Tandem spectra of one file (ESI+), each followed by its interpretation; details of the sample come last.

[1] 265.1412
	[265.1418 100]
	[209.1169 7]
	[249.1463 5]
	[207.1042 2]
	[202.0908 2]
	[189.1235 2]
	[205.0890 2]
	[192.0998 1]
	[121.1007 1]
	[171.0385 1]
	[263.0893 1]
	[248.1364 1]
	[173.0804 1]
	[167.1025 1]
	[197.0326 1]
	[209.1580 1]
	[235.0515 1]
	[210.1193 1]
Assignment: Tentative composition C13H22NaO4+. Retention time: 173 s.

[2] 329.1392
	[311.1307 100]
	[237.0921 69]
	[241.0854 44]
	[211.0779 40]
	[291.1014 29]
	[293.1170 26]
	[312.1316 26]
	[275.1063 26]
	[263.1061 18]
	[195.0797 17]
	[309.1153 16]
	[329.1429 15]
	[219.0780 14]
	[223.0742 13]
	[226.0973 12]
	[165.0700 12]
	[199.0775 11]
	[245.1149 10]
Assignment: The ion is C19H21O5+. A better scan would help confirm this. Retention time: 174 s.

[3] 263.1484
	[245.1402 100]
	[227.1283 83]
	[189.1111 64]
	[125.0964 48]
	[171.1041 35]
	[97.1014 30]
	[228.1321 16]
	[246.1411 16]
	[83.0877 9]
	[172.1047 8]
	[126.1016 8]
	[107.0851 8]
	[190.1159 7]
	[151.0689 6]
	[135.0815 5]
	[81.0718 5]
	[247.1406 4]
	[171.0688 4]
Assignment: Tentative composition C12H23O6+. A better scan would help confirm this. Retention time: 170 s.
Annotated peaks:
- 227.1283: C12H19O4+ (loss of 2 H2O)
- 189.1111: C9H17O4+ (loss of C3H6O2)
- 125.0964: C8H13O+ (loss of C4H10O5)
- 107.0851: C8H11+ (loss of C4H12O6)
- 97.1014: C7H13+ (loss of C5H10O6)

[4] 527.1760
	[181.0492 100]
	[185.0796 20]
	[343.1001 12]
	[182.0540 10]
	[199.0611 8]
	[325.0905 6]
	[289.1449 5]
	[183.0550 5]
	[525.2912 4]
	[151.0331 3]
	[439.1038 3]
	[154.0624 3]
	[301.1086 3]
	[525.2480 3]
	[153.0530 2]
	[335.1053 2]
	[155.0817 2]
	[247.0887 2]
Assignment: Likely formula C24H30O13 ([M+H]+, ion C24H31O13+). A better scan would help confirm this. Retention time: 187 s.
Annotated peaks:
- 325.0905: C15H17O8+
- 185.0796: C9H13O4+
- 181.0492: C9H9O4+
Ranked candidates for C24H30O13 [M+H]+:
- COc1cc(C(=O)OCC2OC(Oc3cc(OC)c(OC)c(OC)c3)C(O)C(O)C2O)cc(OC)c1O: 0.19
- COc1cc(OC)c(OC2OC(COC(=O)c3cc(OC)c(O)c(OC)c3)C(O)C(O)C2O)c(OC)c1 (in silico): 0.03
- not listed: 0.78

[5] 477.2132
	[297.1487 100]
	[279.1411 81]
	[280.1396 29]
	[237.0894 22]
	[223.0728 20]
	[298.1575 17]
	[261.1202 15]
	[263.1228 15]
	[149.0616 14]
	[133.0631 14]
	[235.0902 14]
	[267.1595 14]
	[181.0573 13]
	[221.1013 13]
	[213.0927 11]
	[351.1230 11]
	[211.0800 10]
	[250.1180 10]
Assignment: The ion is C25H33O9+. A better scan would help confirm this. Retention time: 184 s.

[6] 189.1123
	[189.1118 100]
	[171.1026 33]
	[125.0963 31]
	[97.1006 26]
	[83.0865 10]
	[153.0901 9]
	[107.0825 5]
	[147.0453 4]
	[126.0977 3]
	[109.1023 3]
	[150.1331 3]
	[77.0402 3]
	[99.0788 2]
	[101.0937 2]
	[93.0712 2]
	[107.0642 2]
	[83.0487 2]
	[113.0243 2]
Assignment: The ion is C9H17O4+. Class: Fatty Acyls. A better scan would help confirm this. Retention time: 174 s.
Annotated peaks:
- 189.1118: C9H17O4+ (precursor)
- 153.0901: C9H13O2+ (loss of 2 H2O)
- 125.0963: C8H13O+ (loss of CH2O2 + H2O)
- 97.1006: C7H13+ (loss of C2H4O4)
- 83.0487: C5H7O+ (loss of C4H10O3)

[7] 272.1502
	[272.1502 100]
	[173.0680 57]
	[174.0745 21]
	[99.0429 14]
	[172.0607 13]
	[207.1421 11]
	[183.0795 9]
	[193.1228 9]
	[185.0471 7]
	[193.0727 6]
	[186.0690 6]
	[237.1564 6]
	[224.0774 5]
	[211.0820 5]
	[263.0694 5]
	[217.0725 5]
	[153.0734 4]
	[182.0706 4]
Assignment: Tentative composition C14H18N5O+. Retention time: 180 s.

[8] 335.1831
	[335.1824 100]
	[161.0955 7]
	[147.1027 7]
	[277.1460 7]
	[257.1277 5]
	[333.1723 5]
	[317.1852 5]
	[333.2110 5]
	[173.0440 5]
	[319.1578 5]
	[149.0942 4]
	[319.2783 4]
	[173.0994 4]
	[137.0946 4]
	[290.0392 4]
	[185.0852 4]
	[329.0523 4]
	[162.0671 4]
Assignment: Tentative composition C17H28NaO5+. A better scan would help confirm this. Retention time: 183 s.

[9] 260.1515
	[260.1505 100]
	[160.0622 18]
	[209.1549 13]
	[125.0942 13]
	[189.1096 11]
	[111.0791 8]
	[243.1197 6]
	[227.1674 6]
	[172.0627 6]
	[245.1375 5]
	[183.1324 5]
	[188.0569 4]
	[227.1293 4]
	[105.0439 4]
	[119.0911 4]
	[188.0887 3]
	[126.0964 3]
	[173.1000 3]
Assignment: Tentative composition C13H18N5O+. A better scan would help confirm this. Retention time: 169 s.

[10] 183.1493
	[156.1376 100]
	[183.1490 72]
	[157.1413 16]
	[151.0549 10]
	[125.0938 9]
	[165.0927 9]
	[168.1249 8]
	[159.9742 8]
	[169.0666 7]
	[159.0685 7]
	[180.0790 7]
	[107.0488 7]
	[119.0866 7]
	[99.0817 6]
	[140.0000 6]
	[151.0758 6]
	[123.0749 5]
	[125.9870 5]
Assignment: Tentative composition C10H19N2O+. Retention time: 180 s.
Annotated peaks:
- 183.1490: C10H19N2O+ (precursor)
- 156.1376: C9H18NO+ (loss of HCN)

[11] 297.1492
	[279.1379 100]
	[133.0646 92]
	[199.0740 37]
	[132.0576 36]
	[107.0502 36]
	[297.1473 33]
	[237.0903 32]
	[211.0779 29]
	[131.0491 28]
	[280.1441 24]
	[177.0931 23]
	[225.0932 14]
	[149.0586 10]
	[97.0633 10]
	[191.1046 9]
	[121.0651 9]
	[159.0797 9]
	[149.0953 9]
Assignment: The ion is C19H21O3+. A better scan would help confirm this. Retention time: 187 s.
Annotated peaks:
- 297.1473: C19H21O3+ (precursor)
- 279.1379: C19H19O2+ (loss of H2O)
- 237.0903: C16H13O2+ (loss of C3H8O)
- 159.0797: C11H11O+ (loss of C8H10O2)
- 149.0953: C10H13O+ (loss of C9H8O2)
- 149.0586: C9H9O2+ (loss of C10H12O)
- 133.0646: C9H9O+ (loss of C10H12O2)
- 132.0576: C9H8O+•
- 131.0491: C9H7O+ (loss of C10H14O2)
- 121.0651: C8H9O+ (loss of C11H12O2)

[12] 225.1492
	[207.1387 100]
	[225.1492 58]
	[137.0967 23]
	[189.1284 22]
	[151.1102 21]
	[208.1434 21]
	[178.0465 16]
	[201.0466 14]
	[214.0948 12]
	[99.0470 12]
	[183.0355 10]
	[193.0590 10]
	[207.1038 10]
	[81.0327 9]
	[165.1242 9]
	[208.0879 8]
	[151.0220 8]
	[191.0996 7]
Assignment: Tentative composition C13H21O3+. Retention time: 173 s.

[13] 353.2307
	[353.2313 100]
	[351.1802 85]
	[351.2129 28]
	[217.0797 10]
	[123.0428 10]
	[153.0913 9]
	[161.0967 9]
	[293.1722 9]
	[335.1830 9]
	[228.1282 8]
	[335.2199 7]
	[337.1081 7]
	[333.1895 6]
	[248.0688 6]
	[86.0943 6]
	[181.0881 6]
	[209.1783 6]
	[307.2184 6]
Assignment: Tentative composition C20H33O5+. A better scan would help confirm this. Retention time: 186 s.

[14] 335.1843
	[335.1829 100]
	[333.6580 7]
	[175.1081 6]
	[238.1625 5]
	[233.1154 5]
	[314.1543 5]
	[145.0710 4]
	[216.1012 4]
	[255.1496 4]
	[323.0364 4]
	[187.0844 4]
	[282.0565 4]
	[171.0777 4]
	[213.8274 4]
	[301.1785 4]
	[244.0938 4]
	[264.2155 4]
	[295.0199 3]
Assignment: Tentative composition C17H28NaO5+. A better scan would help confirm this. Retention time: 182 s.

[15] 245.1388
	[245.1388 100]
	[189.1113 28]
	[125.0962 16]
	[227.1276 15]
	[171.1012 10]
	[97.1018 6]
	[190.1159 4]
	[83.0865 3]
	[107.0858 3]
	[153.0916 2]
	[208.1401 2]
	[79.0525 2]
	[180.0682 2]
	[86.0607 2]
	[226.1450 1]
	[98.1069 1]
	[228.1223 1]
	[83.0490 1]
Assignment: The ion is C12H21O5+. Retention time: 170 s.
Annotated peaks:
- 245.1388: C12H21O5+ (precursor)
- 227.1276: C12H19O4+ (loss of H2O)
- 189.1113: C9H17O4+ (loss of C3H4O)
- 171.1012: C9H15O3+ (loss of C3H6O2)
- 153.0916: C9H13O2+ (loss of C3H8O3)
- 125.0962: C8H13O+ (loss of C4H8O4)
- 107.0858: C8H11+ (loss of C4H10O5)
- 97.1018: C7H13+ (loss of C5H8O5)

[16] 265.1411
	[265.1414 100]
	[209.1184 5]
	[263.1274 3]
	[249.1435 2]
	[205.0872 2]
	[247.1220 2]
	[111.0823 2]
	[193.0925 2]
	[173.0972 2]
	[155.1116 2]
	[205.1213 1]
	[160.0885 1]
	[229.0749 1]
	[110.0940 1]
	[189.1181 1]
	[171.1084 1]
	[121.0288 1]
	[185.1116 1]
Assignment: Tentative composition C13H22NaO4+. A better scan would help confirm this. Retention time: 172 s.

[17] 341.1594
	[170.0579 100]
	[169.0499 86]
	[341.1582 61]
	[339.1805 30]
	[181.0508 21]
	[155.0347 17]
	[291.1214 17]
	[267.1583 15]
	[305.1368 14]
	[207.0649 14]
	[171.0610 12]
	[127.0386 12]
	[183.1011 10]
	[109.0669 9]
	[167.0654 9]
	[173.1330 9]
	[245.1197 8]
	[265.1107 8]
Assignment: Mass differences fit 2 H2O to 305.1368, C2H2O3 to 267.1583. By mass alone: 127.0386 C6H7O3+. Formula: undetermined. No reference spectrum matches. Retention time: 182 s.

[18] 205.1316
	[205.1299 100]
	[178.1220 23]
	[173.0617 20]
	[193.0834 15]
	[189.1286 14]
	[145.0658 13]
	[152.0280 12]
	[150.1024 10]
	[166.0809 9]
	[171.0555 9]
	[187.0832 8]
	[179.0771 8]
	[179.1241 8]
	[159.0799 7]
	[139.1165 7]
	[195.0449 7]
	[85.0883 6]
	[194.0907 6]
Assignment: The ion is C10H18N2NaO+. A better scan would help confirm this. Retention time: 180 s.

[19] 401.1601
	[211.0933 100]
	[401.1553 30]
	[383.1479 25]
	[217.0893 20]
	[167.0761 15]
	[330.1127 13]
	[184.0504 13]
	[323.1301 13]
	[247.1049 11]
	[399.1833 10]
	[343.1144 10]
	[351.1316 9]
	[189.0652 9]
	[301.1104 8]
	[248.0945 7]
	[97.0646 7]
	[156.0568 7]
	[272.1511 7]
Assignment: The ion is C22H25O7+. A better scan would help confirm this. Some main peaks are unassigned, so the spectrum may be mixed. Retention time: 177 s.

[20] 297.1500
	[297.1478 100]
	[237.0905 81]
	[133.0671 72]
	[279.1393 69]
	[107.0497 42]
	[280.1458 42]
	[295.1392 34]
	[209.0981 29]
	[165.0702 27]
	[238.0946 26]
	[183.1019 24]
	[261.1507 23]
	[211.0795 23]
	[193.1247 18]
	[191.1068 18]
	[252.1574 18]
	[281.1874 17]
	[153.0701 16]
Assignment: The ion is C19H21O3+. A better scan would help confirm this. Retention time: 185 s.

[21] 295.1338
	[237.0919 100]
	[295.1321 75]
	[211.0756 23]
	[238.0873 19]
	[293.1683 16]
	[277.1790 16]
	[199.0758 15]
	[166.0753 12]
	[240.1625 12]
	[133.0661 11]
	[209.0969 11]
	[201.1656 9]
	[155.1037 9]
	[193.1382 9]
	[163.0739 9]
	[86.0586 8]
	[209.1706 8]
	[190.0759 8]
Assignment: Tentative composition C19H19O3+. A better scan would help confirm this. Retention time: 185 s.

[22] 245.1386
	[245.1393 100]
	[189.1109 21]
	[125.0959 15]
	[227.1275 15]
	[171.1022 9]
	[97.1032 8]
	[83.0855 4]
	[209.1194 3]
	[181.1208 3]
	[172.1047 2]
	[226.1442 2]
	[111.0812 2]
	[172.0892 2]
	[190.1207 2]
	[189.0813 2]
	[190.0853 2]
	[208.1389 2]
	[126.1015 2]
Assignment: The ion is C12H21O5+. A better scan would help confirm this. Retention time: 171 s.
Annotated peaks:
- 245.1393: C12H21O5+ (precursor)
- 227.1275: C12H19O4+ (loss of H2O)
- 189.1109: C9H17O4+ (loss of C3H4O)
- 171.1022: C9H15O3+ (loss of C3H6O2)
- 125.0959: C8H13O+ (loss of C4H8O4)
- 111.0812: C7H11O+ (loss of C5H10O4)
- 83.0855: C6H11+ (loss of C6H10O5)

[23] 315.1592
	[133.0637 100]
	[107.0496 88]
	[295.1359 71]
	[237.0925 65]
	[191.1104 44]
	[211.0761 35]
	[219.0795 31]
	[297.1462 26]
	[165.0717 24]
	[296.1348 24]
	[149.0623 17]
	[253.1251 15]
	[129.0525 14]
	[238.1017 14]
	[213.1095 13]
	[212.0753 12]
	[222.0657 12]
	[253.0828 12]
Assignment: Likely formula C19H22O4 ([M+H]+, ion C19H23O4+). Retention time: 185 s.

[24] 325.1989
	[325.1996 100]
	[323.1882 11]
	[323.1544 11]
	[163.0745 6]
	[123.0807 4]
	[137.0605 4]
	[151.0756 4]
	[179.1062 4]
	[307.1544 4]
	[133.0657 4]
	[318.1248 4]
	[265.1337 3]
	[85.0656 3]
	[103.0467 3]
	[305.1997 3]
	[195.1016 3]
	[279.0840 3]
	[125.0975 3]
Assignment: By mass alone: 123.0807 C8H11O+. Formula: undetermined. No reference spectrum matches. Retention time: 186 s.

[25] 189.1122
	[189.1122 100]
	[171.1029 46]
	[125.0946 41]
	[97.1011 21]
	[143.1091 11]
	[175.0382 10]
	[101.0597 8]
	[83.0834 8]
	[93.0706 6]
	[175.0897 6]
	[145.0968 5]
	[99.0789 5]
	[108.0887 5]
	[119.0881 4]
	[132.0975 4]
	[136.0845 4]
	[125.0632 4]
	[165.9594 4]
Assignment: The ion is C9H17O4+. A better scan would help confirm this. Retention time: 177 s.
